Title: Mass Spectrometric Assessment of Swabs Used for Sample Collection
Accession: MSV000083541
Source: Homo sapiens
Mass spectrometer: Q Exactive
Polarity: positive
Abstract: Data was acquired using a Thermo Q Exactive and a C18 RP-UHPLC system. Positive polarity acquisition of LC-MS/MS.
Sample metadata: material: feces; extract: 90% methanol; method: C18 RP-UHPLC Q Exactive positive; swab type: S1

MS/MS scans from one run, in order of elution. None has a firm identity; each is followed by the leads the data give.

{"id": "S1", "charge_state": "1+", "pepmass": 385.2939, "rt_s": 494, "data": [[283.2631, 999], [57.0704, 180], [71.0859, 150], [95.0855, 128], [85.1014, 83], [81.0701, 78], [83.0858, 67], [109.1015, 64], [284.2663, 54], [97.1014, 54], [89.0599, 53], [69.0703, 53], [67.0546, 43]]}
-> Best ion formula, uncertain: C22H41O5+. This spectrum alone may not be enough to confirm it.
Assigned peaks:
- m/z 57.0704 C4H9+
- m/z 67.0546 C5H7+
- m/z 69.0703 C5H9+
- m/z 71.0859 C5H11+
- m/z 81.0701 C6H9+
- m/z 83.0858 C6H11+
- m/z 85.1014 C6H13+
- m/z 95.0855 C7H11+
- m/z 97.1014 C7H13+
- m/z 109.1015 C8H13+
- m/z 283.2631 C18H35O2+
Ranked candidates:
- Span 40, CCCCCCCCCCCCCCCC(=O)OCC(O)C1OCC(O)C1O as [M+H-H2O]+ 29%
- CCCCCCCCCCCCCCCC(=O)OC1COC2C(O)COC12 as [M+H]+ 8%
- none of these 63%

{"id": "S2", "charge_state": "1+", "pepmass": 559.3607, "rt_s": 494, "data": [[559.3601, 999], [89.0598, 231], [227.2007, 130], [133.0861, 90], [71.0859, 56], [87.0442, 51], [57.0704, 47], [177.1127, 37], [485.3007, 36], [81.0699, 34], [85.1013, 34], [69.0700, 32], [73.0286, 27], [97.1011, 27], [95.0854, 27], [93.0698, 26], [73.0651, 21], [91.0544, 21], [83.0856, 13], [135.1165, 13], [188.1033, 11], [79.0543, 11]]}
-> By mass alone: 135.1165 C10H15+, 97.1011 C7H13+, 95.0854 C7H11+, 93.0698 C7H9+, 91.0544 C7H7+, 89.0598 C4H9O2+, 87.0442 C4H7O2+, 85.1013 C6H13+, 83.0856 C6H11+, 81.0699 C6H9+, 73.0651 C4H9O+, 73.0286 C3H5O2+, 71.0859 C5H11+, 69.0700 C5H9+, 57.0704 C4H9+. Commonly read as 89.0598 (polyethylene glycol unit), though other structures fit. Ranked ion formulas (unconfirmed): C33H51O7+ (score 0.14, explains 93%); C31H52NaO7+ (score 0.09, explains 93%). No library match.

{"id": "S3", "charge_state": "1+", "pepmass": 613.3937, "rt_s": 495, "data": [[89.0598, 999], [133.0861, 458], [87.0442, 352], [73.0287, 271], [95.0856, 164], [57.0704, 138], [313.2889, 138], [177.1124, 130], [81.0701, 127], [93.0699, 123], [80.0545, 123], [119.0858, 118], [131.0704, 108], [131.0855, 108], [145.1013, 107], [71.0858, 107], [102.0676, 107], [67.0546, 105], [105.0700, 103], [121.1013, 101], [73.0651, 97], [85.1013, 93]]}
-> Best ion formula, uncertain: C33H57O10+.
Assigned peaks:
- m/z 57.0704 C4H9+
- m/z 67.0546 C5H7+
- m/z 71.0858 C5H11+
- m/z 73.0287 C3H5O2+
- m/z 73.0651 C4H9O+
- m/z 81.0701 C6H9+
- m/z 85.1013 C6H13+
- m/z 87.0442 C4H7O2+
- m/z 89.0598 C4H9O2+
- m/z 93.0699 C7H9+
- m/z 95.0856 C7H11+
- m/z 105.0700 C8H9+
- m/z 119.0858 C9H11+
- m/z 121.1013 C9H13+
- m/z 131.0704 C6H11O3+
- m/z 131.0855 C10H11+
- m/z 145.1013 C11H13+
- m/z 313.2889 C23H37+

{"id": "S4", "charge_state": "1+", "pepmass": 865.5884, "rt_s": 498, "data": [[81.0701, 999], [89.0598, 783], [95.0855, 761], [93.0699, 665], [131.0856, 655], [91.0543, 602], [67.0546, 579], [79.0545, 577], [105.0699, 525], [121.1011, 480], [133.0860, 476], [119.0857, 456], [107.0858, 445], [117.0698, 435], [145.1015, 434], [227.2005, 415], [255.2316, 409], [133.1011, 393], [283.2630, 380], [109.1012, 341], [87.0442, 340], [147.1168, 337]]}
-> Ion C43H86NaO15+, likely [M+Na]+ of C43H86O15; structure open. Another ion of the same compound would help confirm this.
Assigned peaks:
- m/z 67.0546 C5H7+
- m/z 79.0545 C6H7+
- m/z 81.0701 C6H9+
- m/z 87.0442 C4H7O2+
- m/z 89.0598 C4H9O2+
- m/z 91.0543 C7H7+
- m/z 93.0699 C7H9+
- m/z 95.0855 C7H11+
- m/z 105.0699 C8H9+
- m/z 107.0858 C8H11+
- m/z 109.1012 C8H13+
- m/z 117.0698 C9H9+
- m/z 119.0857 C9H11+
- m/z 121.1011 C9H13+
- m/z 131.0856 C10H11+
- m/z 145.1015 C11H13+
- m/z 147.1168 C11H15+
- m/z 227.2005 C14H27O2+
- m/z 255.2316 C16H31O2+
- m/z 283.2630 C18H35O2+

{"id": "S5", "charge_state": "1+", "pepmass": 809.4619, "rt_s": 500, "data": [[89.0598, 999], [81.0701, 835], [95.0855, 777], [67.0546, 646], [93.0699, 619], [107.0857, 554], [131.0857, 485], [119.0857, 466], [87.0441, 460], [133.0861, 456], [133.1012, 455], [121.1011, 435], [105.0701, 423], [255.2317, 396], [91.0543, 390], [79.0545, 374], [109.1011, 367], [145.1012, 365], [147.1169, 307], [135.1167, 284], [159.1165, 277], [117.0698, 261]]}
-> By mass alone: 159.1165 C12H15+, 147.1169 C11H15+, 145.1012 C11H13+, 135.1167 C10H15+, 131.0857 C10H11+, 121.1011 C9H13+, 119.0857 C9H11+, 117.0698 C9H9+, 109.1011 C8H13+, 107.0857 C8H11+, 105.0701 C8H9+, 95.0855 C7H11+, 93.0699 C7H9+, 91.0543 C7H7+, 89.0598 C4H9O2+, 87.0441 C4H7O2+, 81.0701 C6H9+, 79.0545 C6H7+, 67.0546 C5H7+. Commonly read as 91.0543 (benzyl or tropylium), 89.0598 (polyethylene glycol unit), though other structures fit. No confident formula. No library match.

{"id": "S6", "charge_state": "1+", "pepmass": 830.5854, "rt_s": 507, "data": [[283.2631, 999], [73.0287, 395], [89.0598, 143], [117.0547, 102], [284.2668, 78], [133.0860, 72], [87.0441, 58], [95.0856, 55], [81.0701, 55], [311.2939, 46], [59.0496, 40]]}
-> By mass alone: 117.0547 C5H9O3+, 95.0856 C7H11+, 89.0598 C4H9O2+, 87.0441 C4H7O2+, 81.0701 C6H9+, 73.0287 C3H5O2+. No confident formula. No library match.

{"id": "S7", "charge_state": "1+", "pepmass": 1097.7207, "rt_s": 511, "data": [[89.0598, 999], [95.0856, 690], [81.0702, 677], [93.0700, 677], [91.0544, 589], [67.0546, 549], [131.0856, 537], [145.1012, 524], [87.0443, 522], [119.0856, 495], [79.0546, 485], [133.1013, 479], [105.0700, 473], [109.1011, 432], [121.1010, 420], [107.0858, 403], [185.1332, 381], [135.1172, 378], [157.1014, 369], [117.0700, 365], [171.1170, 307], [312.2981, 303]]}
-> By mass alone: 171.1170 C13H15+, 157.1014 C12H13+, 145.1012 C11H13+, 135.1172 C10H15+, 131.0856 C10H11+, 121.1010 C9H13+, 119.0856 C9H11+, 117.0700 C9H9+, 109.1011 C8H13+, 107.0858 C8H11+, 105.0700 C8H9+, 95.0856 C7H11+, 93.0700 C7H9+, 91.0544 C7H7+, 89.0598 C4H9O2+, 87.0443 C4H7O2+, 81.0702 C6H9+, 79.0546 C6H7+, 67.0546 C5H7+. Commonly read as 91.0544 (benzyl or tropylium), 89.0598 (polyethylene glycol unit), though other structures fit. No confident formula. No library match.

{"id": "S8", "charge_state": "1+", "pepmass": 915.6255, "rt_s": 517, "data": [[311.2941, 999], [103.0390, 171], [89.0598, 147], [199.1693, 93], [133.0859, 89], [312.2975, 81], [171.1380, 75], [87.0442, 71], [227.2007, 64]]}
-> Best ion formula, uncertain: C46H91O17+. Another ion of the same compound would help confirm this.
Assigned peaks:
- m/z 87.0442 C4H7O2+
- m/z 89.0598 C4H9O2+
- m/z 103.0390 C4H7O3+
- m/z 171.1380 C10H19O2+
- m/z 199.1693 C12H23O2+
- m/z 227.2007 C14H27O2+
- m/z 311.2941 C20H39O2+

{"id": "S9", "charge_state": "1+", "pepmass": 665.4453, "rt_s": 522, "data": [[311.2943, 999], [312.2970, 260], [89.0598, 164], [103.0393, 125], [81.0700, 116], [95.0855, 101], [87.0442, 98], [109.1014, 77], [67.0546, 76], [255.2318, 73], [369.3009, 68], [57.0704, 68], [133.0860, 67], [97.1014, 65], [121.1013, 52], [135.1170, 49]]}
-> Best ion formula, uncertain: C32H66NaO12+. Another ion of the same compound would help confirm this.
Assigned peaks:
- m/z 57.0704 C4H9+
- m/z 67.0546 C5H7+
- m/z 81.0700 C6H9+
- m/z 87.0442 C4H7O2+
- m/z 89.0598 C4H9O2+
- m/z 95.0855 C7H11+
- m/z 97.1014 C7H13+
- m/z 103.0393 C4H7O3+
- m/z 109.1014 C8H13+
- m/z 121.1013 C9H13+
- m/z 135.1170 C10H15+
- m/z 255.2318 C16H31O2+
- m/z 311.2943 C20H39O2+

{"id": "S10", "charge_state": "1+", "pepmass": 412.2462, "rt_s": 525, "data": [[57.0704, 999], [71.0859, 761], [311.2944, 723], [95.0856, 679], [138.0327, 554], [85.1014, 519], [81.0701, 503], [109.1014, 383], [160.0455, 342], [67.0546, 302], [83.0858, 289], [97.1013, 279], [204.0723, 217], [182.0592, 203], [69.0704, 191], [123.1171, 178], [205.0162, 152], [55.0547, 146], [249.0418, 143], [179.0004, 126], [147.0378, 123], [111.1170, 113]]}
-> By mass alone: 123.1171 C9H15+, 111.1170 C8H15+, 109.1014 C8H13+, 97.1013 C7H13+, 95.0856 C7H11+, 85.1014 C6H13+, 83.0858 C6H11+, 81.0701 C6H9+, 71.0859 C5H11+, 69.0704 C5H9+, 67.0546 C5H7+, 57.0704 C4H9+, 55.0547 C4H7+. No confident formula. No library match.

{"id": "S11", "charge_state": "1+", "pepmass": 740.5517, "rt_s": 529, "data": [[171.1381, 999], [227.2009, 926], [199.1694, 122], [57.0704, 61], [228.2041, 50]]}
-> [M+NH4]+ of C38H74O12; probably CCCCCCCCCCCC(=O)OCCOCCOCCOCCOCCOCCOCCOCCOCCOC(=O)CCCCCCC or a near isomer. Class: Glycerolipids.
Assigned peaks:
- m/z 57.0704 C4H9+
- m/z 171.1381 C10H19O2+
- m/z 199.1694 C12H23O2+
- m/z 227.2009 C14H27O2+
Ranked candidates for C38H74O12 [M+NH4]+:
- CCCCCCCCCCCC(=O)OCCOCCOCCOCCOCCOCCOCCOCCOCCOC(=O)CCCCCCC 73%
- CCCCCCCCCCCC(=O)OCCOCCOCCOCCOCCOCCOCCOCCOCCOC(=O)C(CC)CCCC 6%
- none of these 21%

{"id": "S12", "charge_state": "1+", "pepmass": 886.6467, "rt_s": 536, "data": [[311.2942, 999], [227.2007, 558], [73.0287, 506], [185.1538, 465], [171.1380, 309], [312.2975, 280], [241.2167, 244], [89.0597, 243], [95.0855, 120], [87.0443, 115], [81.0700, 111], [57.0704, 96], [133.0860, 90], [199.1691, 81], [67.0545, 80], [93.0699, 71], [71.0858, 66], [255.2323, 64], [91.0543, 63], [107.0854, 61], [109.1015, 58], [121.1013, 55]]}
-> By mass alone: 171.1380 C10H19O2+, 121.1013 C9H13+, 109.1015 C8H13+, 107.0854 C8H11+, 95.0855 C7H11+, 93.0699 C7H9+, 91.0543 C7H7+, 89.0597 C4H9O2+, 87.0443 C4H7O2+, 81.0700 C6H9+, 73.0287 C3H5O2+, 71.0858 C5H11+, 67.0545 C5H7+, 57.0704 C4H9+. Commonly read as 89.0597 (polyethylene glycol unit), though other structures fit. No confident formula. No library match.

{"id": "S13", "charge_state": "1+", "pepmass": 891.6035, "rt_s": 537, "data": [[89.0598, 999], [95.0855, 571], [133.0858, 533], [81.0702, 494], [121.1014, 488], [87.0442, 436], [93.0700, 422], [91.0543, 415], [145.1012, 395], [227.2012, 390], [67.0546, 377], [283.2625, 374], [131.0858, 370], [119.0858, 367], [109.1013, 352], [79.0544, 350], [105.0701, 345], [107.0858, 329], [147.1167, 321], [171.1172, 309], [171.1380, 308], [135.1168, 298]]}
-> By mass alone: 171.1380 C10H19O2+, 171.1172 C13H15+, 147.1167 C11H15+, 145.1012 C11H13+, 135.1168 C10H15+, 131.0858 C10H11+, 121.1014 C9H13+, 119.0858 C9H11+, 109.1013 C8H13+, 107.0858 C8H11+, 105.0701 C8H9+, 95.0855 C7H11+, 93.0700 C7H9+, 91.0543 C7H7+, 89.0598 C4H9O2+, 87.0442 C4H7O2+, 81.0702 C6H9+, 79.0544 C6H7+, 67.0546 C5H7+. Commonly read as 91.0543 (benzyl or tropylium), 89.0598 (polyethylene glycol unit), though other structures fit. No confident formula. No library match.

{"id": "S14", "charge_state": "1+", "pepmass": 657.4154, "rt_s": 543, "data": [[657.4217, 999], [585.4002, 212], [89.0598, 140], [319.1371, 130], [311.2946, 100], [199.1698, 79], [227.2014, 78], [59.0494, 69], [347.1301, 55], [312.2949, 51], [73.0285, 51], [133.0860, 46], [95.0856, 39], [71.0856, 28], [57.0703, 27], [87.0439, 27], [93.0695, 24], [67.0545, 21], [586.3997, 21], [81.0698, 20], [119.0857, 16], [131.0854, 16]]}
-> By mass alone: 131.0854 C10H11+, 119.0857 C9H11+, 95.0856 C7H11+, 93.0695 C7H9+, 89.0598 C4H9O2+, 87.0439 C4H7O2+, 81.0698 C6H9+, 73.0285 C3H5O2+, 71.0856 C5H11+, 67.0545 C5H7+, 59.0494 C3H7O+, 57.0703 C4H9+. Commonly read as 89.0598 (polyethylene glycol unit), though other structures fit. No confident formula. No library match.

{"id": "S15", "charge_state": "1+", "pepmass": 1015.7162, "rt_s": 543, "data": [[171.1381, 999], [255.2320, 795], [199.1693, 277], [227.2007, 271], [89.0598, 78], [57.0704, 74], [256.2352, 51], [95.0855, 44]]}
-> By mass alone: 171.1381 C10H19O2+, 89.0598 C4H9O2+, 57.0704 C4H9+. No confident formula. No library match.

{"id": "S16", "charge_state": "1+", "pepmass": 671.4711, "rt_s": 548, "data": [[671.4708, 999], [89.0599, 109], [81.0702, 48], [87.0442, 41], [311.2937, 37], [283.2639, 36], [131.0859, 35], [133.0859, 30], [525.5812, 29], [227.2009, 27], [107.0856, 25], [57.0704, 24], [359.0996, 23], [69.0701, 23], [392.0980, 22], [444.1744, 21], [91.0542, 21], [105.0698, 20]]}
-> By mass alone: 131.0859 C10H11+, 107.0856 C8H11+, 105.0698 C8H9+, 91.0542 C7H7+, 89.0599 C4H9O2+, 87.0442 C4H7O2+, 81.0702 C6H9+, 69.0701 C5H9+, 57.0704 C4H9+. Commonly read as 91.0542 (benzyl or tropylium), 89.0599 (polyethylene glycol unit), though other structures fit. Ranked ion formulas (unconfirmed): C37H67O10+ (score 0.44, explains 80%). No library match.

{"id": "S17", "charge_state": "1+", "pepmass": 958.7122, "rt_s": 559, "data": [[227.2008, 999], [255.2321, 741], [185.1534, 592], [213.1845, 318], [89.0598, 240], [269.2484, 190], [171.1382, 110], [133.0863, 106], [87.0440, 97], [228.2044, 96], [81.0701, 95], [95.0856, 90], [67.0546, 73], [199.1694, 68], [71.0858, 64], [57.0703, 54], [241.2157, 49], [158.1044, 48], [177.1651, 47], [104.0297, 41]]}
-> By mass alone: 171.1382 C10H19O2+, 95.0856 C7H11+, 89.0598 C4H9O2+, 87.0440 C4H7O2+, 81.0701 C6H9+, 71.0858 C5H11+, 67.0546 C5H7+, 57.0703 C4H9+. Commonly read as 89.0598 (polyethylene glycol unit), though other structures fit. No confident formula. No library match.

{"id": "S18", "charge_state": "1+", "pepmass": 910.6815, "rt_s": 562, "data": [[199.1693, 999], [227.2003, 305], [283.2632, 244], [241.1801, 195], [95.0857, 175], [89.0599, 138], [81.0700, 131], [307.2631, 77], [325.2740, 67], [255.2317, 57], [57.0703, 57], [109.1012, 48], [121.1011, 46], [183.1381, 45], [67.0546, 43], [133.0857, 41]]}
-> By mass alone: 95.0857 C7H11+, 89.0599 C4H9O2+, 81.0700 C6H9+, 57.0703 C4H9+. No confident formula. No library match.

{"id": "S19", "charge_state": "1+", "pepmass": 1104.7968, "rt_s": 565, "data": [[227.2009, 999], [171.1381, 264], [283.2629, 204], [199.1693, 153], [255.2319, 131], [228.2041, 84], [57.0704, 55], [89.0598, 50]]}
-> By mass alone: 171.1381 C10H19O2+, 89.0598 C4H9O2+, 57.0704 C4H9+. No confident formula. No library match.
